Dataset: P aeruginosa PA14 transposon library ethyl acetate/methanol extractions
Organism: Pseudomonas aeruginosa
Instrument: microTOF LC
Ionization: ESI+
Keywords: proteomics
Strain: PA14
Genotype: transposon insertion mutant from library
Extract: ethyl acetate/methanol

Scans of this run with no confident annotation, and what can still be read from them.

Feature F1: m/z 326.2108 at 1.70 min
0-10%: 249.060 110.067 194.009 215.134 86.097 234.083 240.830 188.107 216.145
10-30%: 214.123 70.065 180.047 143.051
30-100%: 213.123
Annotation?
Likely formula C16H27N3O4 ([M+H]+, ion C16H28N3O4+). Class: Polypeptides. A better scan would help confirm this.
Ranked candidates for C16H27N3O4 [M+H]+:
  Ile-Pro-Pro, CCC(C)C(N)C(=O)N1CCCC1C(=O)N1CCCC1C(=O)O 0.28
  Leu-Pro-Pro, CC(C)CC(N)C(=O)N1CCCC1C(=O)N1CCCC1C(=O)O 0.24
  not listed 0.48
Peaks:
  m/z 213.123 C10H17N2O3+
  m/z 86.097 C5H12N+
  m/z 70.065 C4H8N+

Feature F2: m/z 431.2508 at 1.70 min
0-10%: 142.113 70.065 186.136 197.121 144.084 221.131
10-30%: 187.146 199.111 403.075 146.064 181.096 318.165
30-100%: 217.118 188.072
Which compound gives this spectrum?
Likely formula C19H34N4O7 ([M+H]+, ion C19H35N4O7+). Class: Polypeptides. A better scan would help confirm this.
Peaks:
  m/z 318.165 C13H24N3O6+
  m/z 217.118 C9H17N2O4+
  m/z 199.111 C14H15O+
  m/z 188.072 C11H10NO2+
  m/z 181.096 C9H13N2O2+
  m/z 70.065 C4H8N+

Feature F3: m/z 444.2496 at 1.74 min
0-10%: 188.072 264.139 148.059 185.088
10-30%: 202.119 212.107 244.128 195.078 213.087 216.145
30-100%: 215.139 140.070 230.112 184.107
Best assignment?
Likely formula C19H33N5O7 ([M+H]+, ion C19H34N5O7+). A better scan would help confirm this.
Peaks:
  m/z 244.128 C10H18N3O4+
  m/z 215.139 C10H19N2O3+
  m/z 213.087 C9H13N2O4+
  m/z 212.107 C14H14NO+
  m/z 202.119 C8H16N3O3+
  m/z 188.072 C11H10NO2+
  m/z 184.107 C8H14N3O2+
  m/z 140.070 C7H10NO2+

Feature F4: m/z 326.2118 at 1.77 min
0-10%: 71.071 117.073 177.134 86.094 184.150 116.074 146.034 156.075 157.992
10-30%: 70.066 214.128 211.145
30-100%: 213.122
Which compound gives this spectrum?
[M+H]+ of C16H27N3O4; a weak lead is Ile-Pro-Pro, CCC(C)C(N)C(=O)N1CCCC1C(=O)N1CCCC1C(=O)O or something close to it. Class: Polypeptides.
Ranked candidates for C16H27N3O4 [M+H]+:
  Ile-Pro-Pro, CCC(C)C(N)C(=O)N1CCCC1C(=O)N1CCCC1C(=O)O 0.32
  Leu-Pro-Pro, CC(C)CC(N)C(=O)N1CCCC1C(=O)N1CCCC1C(=O)O 0.26
  not listed 0.42
Peaks:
  m/z 213.122 C10H17N2O3+
  m/z 211.145 C11H19N2O2+
  m/z 156.075 C6H10N3O2+
  m/z 146.034 C7H4N3O+
  m/z 70.066 C4H8N+

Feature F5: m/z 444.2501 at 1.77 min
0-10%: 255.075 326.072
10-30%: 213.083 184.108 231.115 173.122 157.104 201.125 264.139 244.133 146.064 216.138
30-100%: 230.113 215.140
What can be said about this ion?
Likely formula C19H33N5O7 ([M+H]+, ion C19H34N5O7+). A better scan would help confirm this.
Ranked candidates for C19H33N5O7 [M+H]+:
  CC(C)C(NC(=O)C(N)C(C)O)C(=O)N1CCCC1C(=O)NC(CCC(N)=O)C(=O)O (in silico) 0.06
  CCC(C)C(NC(=O)C(N)CO)C(=O)N1CCCC1C(=O)NC(CCC(N)=O)C(=O)O (in silico) 0.04
  not listed 0.90
Peaks:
  m/z 255.075 C9H11N4O5+
  m/z 244.133 C15H18NO2+
  m/z 230.113 C9H16N3O4+
  m/z 216.138 C14H18NO+
  m/z 215.140 C10H19N2O3+
  m/z 213.083 C4H13N4O6+
  m/z 184.108 C8H14N3O2+

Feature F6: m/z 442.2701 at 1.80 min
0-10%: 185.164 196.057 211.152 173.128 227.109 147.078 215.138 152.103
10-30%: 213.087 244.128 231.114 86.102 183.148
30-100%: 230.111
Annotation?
Tentative composition C20H36N5O6+. A better scan would help confirm this.
Ranked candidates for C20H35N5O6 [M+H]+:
  CCC(C)C(N)C(=O)NC(C(=O)N1CCCC1C(=O)NC(CC(N)=O)C(=O)O)C(C)C (in silico) 0.07
  CC(C)CC(N)C(=O)NC(C(=O)N1CCCC1C(=O)NC(CC(N)=O)C(=O)O)C(C)C (in silico) 0.03
  not listed 0.90
Peaks:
  m/z 227.109 C15H15O2+
  m/z 215.138 C10H19N2O3+
  m/z 213.087 C9H13N2O4+
  m/z 196.057 C4H10N3O6+
  m/z 183.148 C10H19N2O+
  m/z 173.128 C8H17N2O2+
  m/z 152.103 C4H14N3O3+
  m/z 147.078 C5H11N2O3+

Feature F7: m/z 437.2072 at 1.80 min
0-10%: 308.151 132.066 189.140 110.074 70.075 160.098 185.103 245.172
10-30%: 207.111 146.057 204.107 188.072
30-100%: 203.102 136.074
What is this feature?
Likely formula C20H28N4O7 ([M+H]+, ion C20H29N4O7+). Class: Polypeptides. A better scan would help confirm this.
Ranked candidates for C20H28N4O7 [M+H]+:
  CC(NC(=O)C(N)Cc1ccc(O)cc1)C(=O)N1CCCC1C(=O)NC(CO)C(=O)O (in silico) 0.08
  CC(N)C(=O)NC(Cc1ccc(O)cc1)C(=O)N1CCCC1C(=O)NC(CO)C(=O)O (in silico) 0.05
  not listed 0.87
Peaks:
  m/z 308.151 C16H22NO5+
  m/z 245.172 C13H25O4+
  m/z 203.102 C8H15N2O4+
  m/z 189.140 C12H17N2+
  m/z 188.072 C11H10NO2+
  m/z 185.103 C7H13N4O2+
  m/z 160.098 C7H14NO3+
  m/z 146.057 C4H8N3O3+
  m/z 132.066 C5H10NO3+

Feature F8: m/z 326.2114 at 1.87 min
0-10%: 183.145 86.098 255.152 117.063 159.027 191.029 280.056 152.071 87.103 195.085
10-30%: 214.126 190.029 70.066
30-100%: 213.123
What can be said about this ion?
Tentative composition C16H28N3O4+. A better scan would help confirm this.
Ranked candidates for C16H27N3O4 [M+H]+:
  Ile-Pro-Pro, CCC(C)C(N)C(=O)N1CCCC1C(=O)N1CCCC1C(=O)O 0.25
  Leu-Pro-Pro, CC(C)CC(N)C(=O)N1CCCC1C(=O)N1CCCC1C(=O)O 0.24
  not listed 0.51
Peaks:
  m/z 213.123 C10H17N2O3+
  m/z 152.071 C8H10NO2+
  m/z 86.098 C5H12N+
  m/z 70.066 C4H8N+

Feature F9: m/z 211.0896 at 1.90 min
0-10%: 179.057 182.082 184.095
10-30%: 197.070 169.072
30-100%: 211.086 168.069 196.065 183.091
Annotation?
Likely Pyocyanin, C[n+]1c2ccccc2nc2c([O-])cccc21 (C13H10N2O, [M+H]+). Class: Diazanaphthalenes.
Ranked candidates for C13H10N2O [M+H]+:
  Pyocyanin, C[n+]1c2ccccc2nc2c([O-])cccc21 0.90
  not listed 0.10
Peaks:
  m/z 211.086 C13H11N2O+ (precursor)
  m/z 183.091 C12H11N2+ (CO lost)

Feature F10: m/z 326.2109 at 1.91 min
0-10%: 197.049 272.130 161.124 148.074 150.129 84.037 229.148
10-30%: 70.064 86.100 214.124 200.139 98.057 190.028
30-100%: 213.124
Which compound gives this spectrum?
Likely formula C16H27N3O4 ([M+H]+, ion C16H28N3O4+). A better scan would help confirm this.
Ranked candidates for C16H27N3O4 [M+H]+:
  Ile-Pro-Pro, CCC(C)C(N)C(=O)N1CCCC1C(=O)N1CCCC1C(=O)O 0.26
  Leu-Pro-Pro, CC(C)CC(N)C(=O)N1CCCC1C(=O)N1CCCC1C(=O)O 0.26
  not listed 0.48
Peaks:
  m/z 214.124 C14H16NO+
  m/z 213.124 C10H17N2O3+
  m/z 200.139 C9H18N3O2+
  m/z 150.129 C10H16N+
  m/z 148.074 C9H10NO+
  m/z 70.064 C4H8N+

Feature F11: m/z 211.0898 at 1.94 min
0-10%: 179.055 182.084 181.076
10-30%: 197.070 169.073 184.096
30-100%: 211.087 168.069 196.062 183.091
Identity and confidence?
Likely Pyocyanin, C[n+]1c2ccccc2nc2c([O-])cccc21 (C13H10N2O, [M+H]+). Class: Diazanaphthalenes.
Ranked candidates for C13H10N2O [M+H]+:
  Pyocyanin, C[n+]1c2ccccc2nc2c([O-])cccc21 0.89
  not listed 0.11
Peaks:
  m/z 211.087 C13H11N2O+ (precursor)
  m/z 197.070 C12H9N2O+ (CH2 lost)
  m/z 183.091 C12H11N2+ (CO lost)
  m/z 181.076 C12H9N2+ (CH2O lost)

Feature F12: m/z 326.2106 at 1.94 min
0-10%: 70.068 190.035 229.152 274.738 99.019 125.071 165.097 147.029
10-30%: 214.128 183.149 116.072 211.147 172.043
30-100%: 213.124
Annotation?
Tentative composition C16H28N3O4+.
Ranked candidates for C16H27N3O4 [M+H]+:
  Ile-Pro-Pro, CCC(C)C(N)C(=O)N1CCCC1C(=O)N1CCCC1C(=O)O 0.35
  Leu-Pro-Pro, CC(C)CC(N)C(=O)N1CCCC1C(=O)N1CCCC1C(=O)O 0.17
  not listed 0.48
Peaks:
  m/z 213.124 C10H17N2O3+
  m/z 183.149 C10H19N2O+
  m/z 125.071 C6H9N2O+
  m/z 116.072 C5H10NO2+
  m/z 99.019 C3H3N2O2+

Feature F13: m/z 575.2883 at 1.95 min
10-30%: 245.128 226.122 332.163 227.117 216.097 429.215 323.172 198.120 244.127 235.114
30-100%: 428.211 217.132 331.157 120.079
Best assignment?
[M+H]+ of C27H38N6O8; a weak lead is NC(=O)CCC(NC(=O)C1CCCN1C(=O)C1CCCN1C(=O)C(N)Cc1ccccc1)C(=O)NC(CO)C(=O)O or something close to it. Class: Polypeptides. A better scan would help confirm this.
Ranked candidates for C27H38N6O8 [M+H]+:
  NC(=O)CCC(NC(=O)C1CCCN1C(=O)C1CCCN1C(=O)C(N)Cc1ccccc1)C(=O)NC(CO)C(=O)O 0.68
  not listed 0.32
Peaks:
  m/z 245.128 C14H17N2O2+
  m/z 227.117 C14H15N2O+
  m/z 226.122 C15H16NO+
  m/z 216.097 C8H14N3O4+

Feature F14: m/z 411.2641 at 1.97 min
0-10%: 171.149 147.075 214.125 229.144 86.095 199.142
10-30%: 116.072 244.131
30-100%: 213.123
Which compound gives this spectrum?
[M+H]+ of C20H34N4O5; a weak lead is CC(C)C(N)C(=O)NC(C(=O)N1CCCC1C(=O)N1CCCC1C(=O)O)C(C)C or something close to it. Class: Polypeptides.
Ranked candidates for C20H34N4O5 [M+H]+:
  CC(C)C(N)C(=O)NC(C(=O)N1CCCC1C(=O)N1CCCC1C(=O)O)C(C)C 0.66
  not listed 0.34
Peaks:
  m/z 244.131 C10H18N3O4+
  m/z 229.144 C12H21O4+
  m/z 213.123 C10H17N2O3+
  m/z 199.142 C10H19N2O2+
  m/z 171.149 C9H19N2O+
  m/z 147.075 C5H11N2O3+
  m/z 116.072 C5H10NO2+
  m/z 86.095 C5H12N+

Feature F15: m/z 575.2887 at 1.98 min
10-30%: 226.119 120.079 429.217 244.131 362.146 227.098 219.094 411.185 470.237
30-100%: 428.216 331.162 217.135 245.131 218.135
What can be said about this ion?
[M+H]+ of C27H38N6O8; a weak lead is NC(=O)CCC(NC(=O)C1CCCN1C(=O)C1CCCN1C(=O)C(N)Cc1ccccc1)C(=O)NC(CO)C(=O)O or something close to it. Class: Polypeptides. A better scan would help confirm this.
Ranked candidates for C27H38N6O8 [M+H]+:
  NC(=O)CCC(NC(=O)C1CCCN1C(=O)C1CCCN1C(=O)C(N)Cc1ccccc1)C(=O)NC(CO)C(=O)O 0.66
  not listed 0.34
Peaks:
  m/z 470.237 C24H32N5O5+
  m/z 362.146 C16H20N5O5+
  m/z 227.098 C5H15N4O6+
  m/z 226.119 C10H16N3O3+
  m/z 217.135 C13H17N2O+
  m/z 120.079 C8H10N+

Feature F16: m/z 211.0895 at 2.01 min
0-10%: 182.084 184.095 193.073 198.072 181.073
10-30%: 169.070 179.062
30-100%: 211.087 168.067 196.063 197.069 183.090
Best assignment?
Likely Pyocyanin, C[n+]1c2ccccc2nc2c([O-])cccc21 (C13H10N2O, [M+H]+). Class: Diazanaphthalenes.
Ranked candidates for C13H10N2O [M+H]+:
  Pyocyanin, C[n+]1c2ccccc2nc2c([O-])cccc21 0.89
  not listed 0.11
Peaks:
  m/z 211.087 C13H11N2O+ (precursor)
  m/z 197.069 C12H9N2O+ (CH2 lost)
  m/z 183.090 C12H11N2+ (CO lost)
  m/z 179.062 C12H7N2+ (CH4O lost)

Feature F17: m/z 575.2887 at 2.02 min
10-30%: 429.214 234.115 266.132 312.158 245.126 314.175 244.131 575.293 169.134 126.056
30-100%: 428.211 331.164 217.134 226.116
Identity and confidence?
[M+H]+ of C27H38N6O8; a weak lead is NC(=O)CCC(NC(=O)C1CCCN1C(=O)C1CCCN1C(=O)C(N)Cc1ccccc1)C(=O)NC(CO)C(=O)O or something close to it. Class: Polypeptides. A better scan would help confirm this.
Ranked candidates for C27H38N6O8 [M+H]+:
  NC(=O)CCC(NC(=O)C1CCCN1C(=O)C1CCCN1C(=O)C(N)Cc1ccccc1)C(=O)NC(CO)C(=O)O 0.70
  not listed 0.30
Peaks:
  m/z 314.175 C19H24NO3+
  m/z 217.134 C13H17N2O+
  m/z 169.134 C9H17N2O+
  m/z 126.056 C6H8NO2+

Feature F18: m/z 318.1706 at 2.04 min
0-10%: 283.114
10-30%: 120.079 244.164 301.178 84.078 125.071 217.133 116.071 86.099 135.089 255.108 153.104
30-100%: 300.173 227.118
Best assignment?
Tentative composition C18H24NO4+. A better scan would help confirm this. Some main peaks are unassigned, so the spectrum may be mixed.

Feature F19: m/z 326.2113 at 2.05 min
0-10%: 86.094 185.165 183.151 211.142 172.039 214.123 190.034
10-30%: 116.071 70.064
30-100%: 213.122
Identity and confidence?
Tentative composition C16H28N3O4+. A better scan would help confirm this.
Ranked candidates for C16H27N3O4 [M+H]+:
  Ile-Pro-Pro, CCC(C)C(N)C(=O)N1CCCC1C(=O)N1CCCC1C(=O)O 0.21
  Leu-Pro-Pro, CC(C)CC(N)C(=O)N1CCCC1C(=O)N1CCCC1C(=O)O 0.19
  not listed 0.60
Peaks:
  m/z 213.122 C10H17N2O3+
  m/z 211.142 C11H19N2O2+
  m/z 185.165 C10H21N2O+
  m/z 183.151 C10H19N2O+
  m/z 172.039 C10H6NO2+
  m/z 116.071 C5H10NO2+
  m/z 86.094 C5H12N+
  m/z 70.064 C4H8N+

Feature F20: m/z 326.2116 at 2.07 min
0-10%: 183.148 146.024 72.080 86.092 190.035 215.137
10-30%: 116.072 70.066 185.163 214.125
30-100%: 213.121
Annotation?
[M+H]+ of C16H27N3O4; a weak lead is Ile-Pro-Pro, CCC(C)C(N)C(=O)N1CCCC1C(=O)N1CCCC1C(=O)O or something close to it. Class: Polypeptides.
Ranked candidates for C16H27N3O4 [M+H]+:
  Ile-Pro-Pro, CCC(C)C(N)C(=O)N1CCCC1C(=O)N1CCCC1C(=O)O 0.32
  Leu-Pro-Pro, CC(C)CC(N)C(=O)N1CCCC1C(=O)N1CCCC1C(=O)O 0.26
  not listed 0.42
Peaks:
  m/z 215.137 C10H19N2O3+
  m/z 213.121 C10H17N2O3+
  m/z 185.163 C10H21N2O+
  m/z 183.148 C10H19N2O+
  m/z 116.072 C5H10NO2+
  m/z 72.080 C4H10N+
  m/z 70.066 C4H8N+

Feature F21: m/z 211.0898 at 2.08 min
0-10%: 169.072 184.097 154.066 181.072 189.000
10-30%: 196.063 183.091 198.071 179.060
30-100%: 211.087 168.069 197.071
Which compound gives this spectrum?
Tentatively Pyocyanin, C[n+]1c2ccccc2nc2c([O-])cccc21 (C13H10N2O, [M+H]+). Class: Diazanaphthalenes.
Ranked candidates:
  Pyocyanin, C[n+]1c2ccccc2nc2c([O-])cccc21 as [M+H]+ 0.52
  C[n+]1c2ccccc2nc2cc(O)ccc21 as [M]+ 0.05
  not listed 0.43
Peaks:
  m/z 211.087 C13H11N2O+ (precursor)
  m/z 197.071 C12H9N2O+ (CH2 lost)
  m/z 183.091 C12H11N2+ (CO lost)
  m/z 179.060 C12H7N2+ (CH4O lost)
  m/z 154.066 C11H8N+ (C2H3NO lost)

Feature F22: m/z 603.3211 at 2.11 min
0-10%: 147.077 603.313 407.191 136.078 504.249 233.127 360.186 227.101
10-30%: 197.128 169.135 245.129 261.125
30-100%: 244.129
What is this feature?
[M+H]+ of C29H42N6O8; probably CC(C)C(N)C(=O)N1CCCC1C(=O)NC(Cc1ccc(O)cc1)C(=O)N1CCCC1C(=O)NC(CCC(N)=O)C(=O)O or a near isomer. Class: Polypeptides.
Ranked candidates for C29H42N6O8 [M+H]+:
  CC(C)C(N)C(=O)N1CCCC1C(=O)NC(Cc1ccc(O)cc1)C(=O)N1CCCC1C(=O)NC(CCC(N)=O)C(=O)O 0.76
  not listed 0.24
Peaks:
  m/z 603.313 C29H43N6O8+ (precursor)
  m/z 504.249 C24H34N5O7+ (C5H9NO lost)
  m/z 360.186 C14H26N5O6+
  m/z 245.129 C14H17N2O2+
  m/z 244.129 C10H18N3O4+
  m/z 197.128 C10H17N2O2+
  m/z 169.135 C9H17N2O+
  m/z 147.077 C5H11N2O3+

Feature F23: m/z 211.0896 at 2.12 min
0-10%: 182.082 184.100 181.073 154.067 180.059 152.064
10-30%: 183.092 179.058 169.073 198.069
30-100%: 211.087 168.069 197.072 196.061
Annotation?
Tentatively Pyocyanin, C[n+]1c2ccccc2nc2c([O-])cccc21 (C13H10N2O, [M+H]+). Class: Diazanaphthalenes.
Ranked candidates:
  Pyocyanin, C[n+]1c2ccccc2nc2c([O-])cccc21 as [M+H]+ 0.50
  C[n+]1c2ccccc2nc2cc(O)ccc21 as [M]+ 0.05
  not listed 0.45
Peaks:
  m/z 211.087 C13H11N2O+ (precursor)
  m/z 197.072 C12H9N2O+ (CH2 lost)
  m/z 183.092 C12H11N2+ (CO lost)
  m/z 179.058 C12H7N2+ (CH4O lost)

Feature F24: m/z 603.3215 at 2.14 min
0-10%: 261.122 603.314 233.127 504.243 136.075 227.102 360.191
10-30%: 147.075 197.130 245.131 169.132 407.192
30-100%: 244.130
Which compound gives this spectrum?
[M+H]+ of C29H42N6O8; probably CC(C)C(N)C(=O)N1CCCC1C(=O)NC(Cc1ccc(O)cc1)C(=O)N1CCCC1C(=O)NC(CCC(N)=O)C(=O)O or a near isomer. Class: Polypeptides.
Ranked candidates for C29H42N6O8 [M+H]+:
  CC(C)C(N)C(=O)N1CCCC1C(=O)NC(Cc1ccc(O)cc1)C(=O)N1CCCC1C(=O)NC(CCC(N)=O)C(=O)O 0.78
  not listed 0.22
Peaks:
  m/z 603.314 C29H43N6O8+ (precursor)
  m/z 504.243 C24H34N5O7+ (C5H9NO lost)
  m/z 244.130 C10H18N3O4+
  m/z 197.130 C10H17N2O2+
  m/z 169.132 C9H17N2O+
  m/z 136.075 C8H10NO+

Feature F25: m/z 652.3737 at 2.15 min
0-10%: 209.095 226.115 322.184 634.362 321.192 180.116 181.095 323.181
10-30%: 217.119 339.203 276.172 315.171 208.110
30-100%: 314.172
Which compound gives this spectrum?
Likely formula C30H49N7O9 ([M+H]+, ion C30H50N7O9+). A better scan would help confirm this.
Ranked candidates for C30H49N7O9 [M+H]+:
  CC(C)CC(NC(=O)C1CCCN1C(=O)C(N)CCC(N)=O)C(=O)N1CCCC1C(=O)N1CCCC1C(=O)NC(C(=O)O)C(C)O (in silico) 0.11
  not listed 0.89
Peaks:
  m/z 634.362 C30H48N7O8+ (H2O lost)
  m/z 226.115 C5H16N5O5+
  m/z 209.095 C15H13O+

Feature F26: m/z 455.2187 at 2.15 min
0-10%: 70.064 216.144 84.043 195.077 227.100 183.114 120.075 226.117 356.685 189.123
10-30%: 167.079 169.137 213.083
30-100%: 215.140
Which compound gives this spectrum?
Likely formula C20H30N4O8 ([M+H]+, ion C20H31N4O8+). A better scan would help confirm this.
Ranked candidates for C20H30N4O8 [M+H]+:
  CC(C)C(NC(=O)C1CCCN1C(=O)C(CCC(=O)O)NC(=O)C1CCC(=O)N1)C(=O)O (in silico) 0.18
  not listed 0.82
Peaks:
  m/z 227.100 C5H15N4O6+
  m/z 215.140 C10H19N2O3+
  m/z 213.083 C4H13N4O6+
  m/z 195.077 C9H11N2O3+
  m/z 189.123 C8H17N2O3+
  m/z 183.114 C9H15N2O2+
  m/z 120.075 C3H10N3O2+
  m/z 70.064 C4H8N+

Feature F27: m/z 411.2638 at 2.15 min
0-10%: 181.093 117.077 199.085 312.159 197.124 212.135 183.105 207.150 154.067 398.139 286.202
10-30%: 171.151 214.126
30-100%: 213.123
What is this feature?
[M+H]+ of C20H34N4O5; a weak lead is CC(C)C(N)C(=O)NC(C(=O)N1CCCC1C(=O)N1CCCC1C(=O)O)C(C)C or something close to it. Class: Polypeptides. A better scan would help confirm this.
Ranked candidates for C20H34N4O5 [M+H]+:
  CC(C)C(N)C(=O)NC(C(=O)N1CCCC1C(=O)N1CCCC1C(=O)O)C(C)C 0.61
  not listed 0.39
Peaks:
  m/z 286.202 C15H28NO4+
  m/z 213.123 C10H17N2O3+
  m/z 207.150 C12H19N2O+
  m/z 199.085 C12H11N2O+
  m/z 197.124 C5H17N4O4+
  m/z 181.093 C4H13N4O4+
  m/z 171.151 C9H19N2O+

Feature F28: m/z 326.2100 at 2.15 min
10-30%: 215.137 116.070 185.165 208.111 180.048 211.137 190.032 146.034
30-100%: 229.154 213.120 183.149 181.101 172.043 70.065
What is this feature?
Tentative composition C16H28N3O4+. A better scan would help confirm this.
Ranked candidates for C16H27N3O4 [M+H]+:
  Pro-Ile-Pro, CCC(C)C(NC(=O)C1CCCN1)C(=O)N1CCCC1C(=O)O 0.13
  Pro-Leu-Pro, CC(C)CC(NC(=O)C1CCCN1)C(=O)N1CCCC1C(=O)O 0.12
  not listed 0.75
Peaks:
  m/z 229.154 C11H21N2O3+ (C5H7NO lost)
  m/z 215.137 C10H19N2O3+
  m/z 208.111 C15H14N+
  m/z 185.165 C10H21N2O+
  m/z 183.149 C10H19N2O+
  m/z 181.101 C14H13+
  m/z 146.034 C7H4N3O+
  m/z 116.070 C5H10NO2+
  m/z 70.065 C4H8N+

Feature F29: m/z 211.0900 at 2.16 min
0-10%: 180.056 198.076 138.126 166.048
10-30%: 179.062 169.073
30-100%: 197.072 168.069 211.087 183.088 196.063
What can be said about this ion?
Tentatively Pyocyanin, C[n+]1c2ccccc2nc2c([O-])cccc21 (C13H10N2O, [M+H]+). Class: Diazanaphthalenes.
Ranked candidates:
  Pyocyanin, C[n+]1c2ccccc2nc2c([O-])cccc21 as [M+H]+ 0.51
  C[n+]1c2ccccc2nc2cc(O)ccc21 as [M]+ 0.05
  not listed 0.44
Peaks:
  m/z 211.087 C13H11N2O+ (precursor)
  m/z 197.072 C12H9N2O+ (CH2 lost)
  m/z 179.062 C12H7N2+ (CH4O lost)
